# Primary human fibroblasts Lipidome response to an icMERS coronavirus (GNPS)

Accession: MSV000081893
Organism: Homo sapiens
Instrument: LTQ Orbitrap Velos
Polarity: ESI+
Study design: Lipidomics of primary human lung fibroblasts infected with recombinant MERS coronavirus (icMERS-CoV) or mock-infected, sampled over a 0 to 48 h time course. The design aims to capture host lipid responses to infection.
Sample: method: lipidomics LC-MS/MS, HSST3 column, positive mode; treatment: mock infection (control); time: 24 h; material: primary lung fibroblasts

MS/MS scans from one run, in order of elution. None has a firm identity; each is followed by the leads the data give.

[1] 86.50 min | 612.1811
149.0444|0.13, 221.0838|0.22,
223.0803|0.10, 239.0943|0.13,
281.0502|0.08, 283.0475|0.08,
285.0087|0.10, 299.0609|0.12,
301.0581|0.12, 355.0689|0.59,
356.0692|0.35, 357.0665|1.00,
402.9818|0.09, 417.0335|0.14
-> Likely siloxane background ion. A better scan would help confirm this.

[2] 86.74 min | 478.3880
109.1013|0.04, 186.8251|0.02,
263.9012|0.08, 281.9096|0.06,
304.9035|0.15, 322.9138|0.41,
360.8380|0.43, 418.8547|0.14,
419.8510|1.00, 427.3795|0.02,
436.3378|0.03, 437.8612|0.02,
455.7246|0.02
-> Ion formula probably C29H52NO4+. A better scan would help confirm this. Some main peaks are unassigned, so the spectrum may be mixed.

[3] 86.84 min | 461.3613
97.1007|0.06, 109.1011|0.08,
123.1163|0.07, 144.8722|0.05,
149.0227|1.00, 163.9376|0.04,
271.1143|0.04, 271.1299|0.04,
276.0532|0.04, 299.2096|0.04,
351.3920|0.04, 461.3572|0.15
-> Likely formula C29H48O4 ([M+H]+, ion C29H49O4+). Likely class: Benzene and substituted derivatives.
Peak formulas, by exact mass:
- 97.1007: C7H13+
- 109.1011: C8H13+
- 123.1163: C9H15+
- 149.0227: C8H5O3+
- 461.3572: C29H49O4+ (precursor)
Structure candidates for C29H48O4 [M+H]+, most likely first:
- 1-O-decyl 2-O-undecyl benzene-1,2-dicarboxylate, CCCCCCCCCCCOC(=O)c1ccccc1C(=O)OCCCCCCCCCC 0.19
- 2-henicosoxycarbonylbenzoic acid, CCCCCCCCCCCCCCCCCCCCCOC(=O)c1ccccc1C(=O)O 0.07
- 1-O-decyl 2-O-(9-methyldecyl) benzene-1,2-dicarboxylate, CCCCCCCCCCOC(=O)c1ccccc1C(=O)OCCCCCCCCC(C)C 0.03
- something else 0.71

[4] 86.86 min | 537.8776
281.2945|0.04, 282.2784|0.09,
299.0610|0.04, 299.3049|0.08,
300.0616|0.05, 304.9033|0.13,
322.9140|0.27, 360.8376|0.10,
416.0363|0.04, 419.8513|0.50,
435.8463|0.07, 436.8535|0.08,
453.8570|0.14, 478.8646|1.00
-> Likely inorganic or metal-containing ion.

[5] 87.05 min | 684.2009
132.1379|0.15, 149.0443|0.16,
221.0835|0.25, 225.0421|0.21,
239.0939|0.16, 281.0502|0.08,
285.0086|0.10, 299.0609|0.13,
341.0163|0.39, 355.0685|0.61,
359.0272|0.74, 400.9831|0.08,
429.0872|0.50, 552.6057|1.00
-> Likely siloxane background ion.

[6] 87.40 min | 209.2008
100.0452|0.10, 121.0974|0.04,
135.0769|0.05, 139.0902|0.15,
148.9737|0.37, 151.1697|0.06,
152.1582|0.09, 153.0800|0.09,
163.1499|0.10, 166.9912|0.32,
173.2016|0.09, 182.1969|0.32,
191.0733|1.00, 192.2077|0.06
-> The ion is C13H25N2+. A better scan would help confirm this. Some main peaks are unassigned, so the spectrum may be mixed.

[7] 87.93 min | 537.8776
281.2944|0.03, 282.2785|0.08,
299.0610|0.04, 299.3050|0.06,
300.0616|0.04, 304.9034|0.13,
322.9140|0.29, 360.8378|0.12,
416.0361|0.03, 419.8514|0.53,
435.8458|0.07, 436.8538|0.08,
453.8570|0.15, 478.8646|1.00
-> Likely inorganic or metal-containing ion.

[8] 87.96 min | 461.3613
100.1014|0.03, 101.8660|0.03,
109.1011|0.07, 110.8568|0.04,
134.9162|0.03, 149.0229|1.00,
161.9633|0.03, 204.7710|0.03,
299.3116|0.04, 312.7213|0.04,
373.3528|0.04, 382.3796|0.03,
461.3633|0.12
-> Ion formula probably C29H49O4+. Likely class: Benzene and substituted derivatives.
Peak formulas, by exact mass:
- 109.1011: C8H13+
- 149.0229: C8H5O3+
- 461.3633: C29H49O4+ (precursor)
Structure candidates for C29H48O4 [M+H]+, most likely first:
- 1-O-decyl 2-O-undecyl benzene-1,2-dicarboxylate, CCCCCCCCCCCOC(=O)c1ccccc1C(=O)OCCCCCCCCCC 0.16
- 1-O-decyl 2-O-(9-methyldecyl) benzene-1,2-dicarboxylate, CCCCCCCCCCOC(=O)c1ccccc1C(=O)OCCCCCCCCC(C)C 0.07
- 1-O-hexadecyl 2-O-(3-methylbutyl) benzene-1,2-dicarboxylate, CCCCCCCCCCCCCCCCOC(=O)c1ccccc1C(=O)OCCC(C)C 0.04
- 2-O-(8-methylnonyl) 1-O-undecyl benzene-1,2-dicarboxylate, CCCCCCCCCCCOC(=O)c1ccccc1C(=O)OCCCCCCCC(C)C 0.04
- 2-O-hexan-3-yl 1-O-pentadecyl benzene-1,2-dicarboxylate, CCCCCCCCCCCCCCCOC(=O)c1ccccc1C(=O)OC(CC)CCC 0.04
- something else 0.65

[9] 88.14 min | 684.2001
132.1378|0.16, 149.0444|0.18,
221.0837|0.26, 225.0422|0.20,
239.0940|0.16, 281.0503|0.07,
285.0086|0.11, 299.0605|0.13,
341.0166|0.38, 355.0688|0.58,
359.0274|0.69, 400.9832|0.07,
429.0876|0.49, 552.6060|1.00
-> Likely siloxane background ion.

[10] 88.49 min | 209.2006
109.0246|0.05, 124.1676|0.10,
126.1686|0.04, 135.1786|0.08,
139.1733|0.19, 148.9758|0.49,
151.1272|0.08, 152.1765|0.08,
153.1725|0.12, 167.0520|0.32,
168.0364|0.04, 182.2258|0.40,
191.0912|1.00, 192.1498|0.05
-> The ion is C13H25N2+. A better scan would help confirm this. Some main peaks are unassigned, so the spectrum may be mixed.

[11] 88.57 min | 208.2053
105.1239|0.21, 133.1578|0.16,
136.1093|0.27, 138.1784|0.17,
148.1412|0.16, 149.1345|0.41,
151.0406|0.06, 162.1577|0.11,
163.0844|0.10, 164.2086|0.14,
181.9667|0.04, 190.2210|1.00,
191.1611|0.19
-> Ion formula probably C14H26N+. A better scan would help confirm this. Some main peaks are unassigned, so the spectrum may be mixed.

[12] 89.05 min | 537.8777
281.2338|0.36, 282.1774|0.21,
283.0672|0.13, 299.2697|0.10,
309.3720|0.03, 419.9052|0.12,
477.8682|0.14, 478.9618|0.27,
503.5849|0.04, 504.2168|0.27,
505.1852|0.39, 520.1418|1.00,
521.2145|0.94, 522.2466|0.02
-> Likely inorganic or metal-containing ion. A better scan would help confirm this.

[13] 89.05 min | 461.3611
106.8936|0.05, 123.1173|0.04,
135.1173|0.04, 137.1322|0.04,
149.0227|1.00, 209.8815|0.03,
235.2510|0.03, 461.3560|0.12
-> Ion formula probably C29H49O4+.
Peak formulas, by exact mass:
- 123.1173: C9H15+
- 135.1173: C10H15+
- 137.1322: C10H17+
- 149.0227: C8H5O3+
- 461.3560: C29H49O4+ (precursor)
Structure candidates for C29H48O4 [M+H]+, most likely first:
- 1-O-decyl 2-O-undecyl benzene-1,2-dicarboxylate, CCCCCCCCCCCOC(=O)c1ccccc1C(=O)OCCCCCCCCCC 0.20
- 1-O-decyl 2-O-(9-methyldecyl) benzene-1,2-dicarboxylate, CCCCCCCCCCOC(=O)c1ccccc1C(=O)OCCCCCCCCC(C)C 0.06
- 1-O-hexadecyl 2-O-(3-methylbutyl) benzene-1,2-dicarboxylate, CCCCCCCCCCCCCCCCOC(=O)c1ccccc1C(=O)OCCC(C)C 0.04
- 2-O-hexan-3-yl 1-O-pentadecyl benzene-1,2-dicarboxylate, CCCCCCCCCCCCCCCOC(=O)c1ccccc1C(=O)OC(CC)CCC 0.04
- 2-O-(8-methylnonyl) 1-O-undecyl benzene-1,2-dicarboxylate, CCCCCCCCCCCOC(=O)c1ccccc1C(=O)OCCCCCCCC(C)C 0.03
- something else 0.63

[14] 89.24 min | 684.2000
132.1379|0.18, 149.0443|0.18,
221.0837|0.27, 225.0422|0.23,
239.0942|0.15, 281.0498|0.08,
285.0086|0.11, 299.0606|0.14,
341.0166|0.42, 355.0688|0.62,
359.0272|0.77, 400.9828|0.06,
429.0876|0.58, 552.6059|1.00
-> Likely siloxane background ion.

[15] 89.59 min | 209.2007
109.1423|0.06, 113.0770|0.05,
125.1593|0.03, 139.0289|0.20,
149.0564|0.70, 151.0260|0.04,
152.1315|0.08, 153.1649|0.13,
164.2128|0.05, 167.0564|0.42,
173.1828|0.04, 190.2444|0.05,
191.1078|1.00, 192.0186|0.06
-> The ion is C13H25N2+. A better scan would help confirm this. Some main peaks are unassigned, so the spectrum may be mixed.

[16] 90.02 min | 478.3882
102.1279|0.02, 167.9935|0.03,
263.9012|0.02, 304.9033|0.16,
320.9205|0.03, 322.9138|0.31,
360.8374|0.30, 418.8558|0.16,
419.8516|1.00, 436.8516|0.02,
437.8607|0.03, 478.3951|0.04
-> Ion formula probably C29H52NO4+. A better scan would help confirm this. Some main peaks are unassigned, so the spectrum may be mixed.
